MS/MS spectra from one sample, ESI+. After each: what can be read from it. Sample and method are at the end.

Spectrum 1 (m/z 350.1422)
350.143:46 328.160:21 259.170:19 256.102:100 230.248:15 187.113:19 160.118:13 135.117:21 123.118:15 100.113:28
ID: Fragments with one fitting formula: 135.117 C10H15+, 123.118 C9H15+, 100.113 C6H14N+. Tentative formulas, best first: C18H24NO4S+ (score 0.30, explains 62%). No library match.

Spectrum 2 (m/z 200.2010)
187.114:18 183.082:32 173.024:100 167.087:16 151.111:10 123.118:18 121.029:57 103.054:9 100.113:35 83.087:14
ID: Tentative composition C12H26NO+. Much of the strong signal is not assigned to this ion.

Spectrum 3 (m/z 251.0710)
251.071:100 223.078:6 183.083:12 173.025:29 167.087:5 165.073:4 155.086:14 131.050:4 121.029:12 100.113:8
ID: Tentative composition C16H11O3+.

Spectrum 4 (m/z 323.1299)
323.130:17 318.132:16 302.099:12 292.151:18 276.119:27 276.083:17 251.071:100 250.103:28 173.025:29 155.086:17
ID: Tentatively Pyranocoumarin, COC1(C)CC(c2ccccc2)c2c(c3ccccc3oc2=O)O1 (C20H18O4, [M+H]+). Much of the strong signal is not assigned to this ion.

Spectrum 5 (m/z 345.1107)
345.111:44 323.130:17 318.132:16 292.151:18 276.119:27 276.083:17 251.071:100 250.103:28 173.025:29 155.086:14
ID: Tentatively Pyranocoumarin, COC1(C)CC(c2ccccc2)c2c(c3ccccc3oc2=O)O1 (C20H18O4, [M+Na]+). Much of the strong signal is not assigned to this ion.

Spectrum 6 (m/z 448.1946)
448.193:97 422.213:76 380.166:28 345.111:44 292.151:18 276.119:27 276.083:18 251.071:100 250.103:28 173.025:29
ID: No confident formula. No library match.

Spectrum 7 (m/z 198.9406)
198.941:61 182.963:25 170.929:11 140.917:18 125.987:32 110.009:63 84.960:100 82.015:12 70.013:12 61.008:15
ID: Likely inorganic or metal-containing ion.

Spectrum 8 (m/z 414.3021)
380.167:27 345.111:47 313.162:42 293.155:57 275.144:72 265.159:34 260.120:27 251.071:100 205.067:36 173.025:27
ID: No confident formula. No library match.
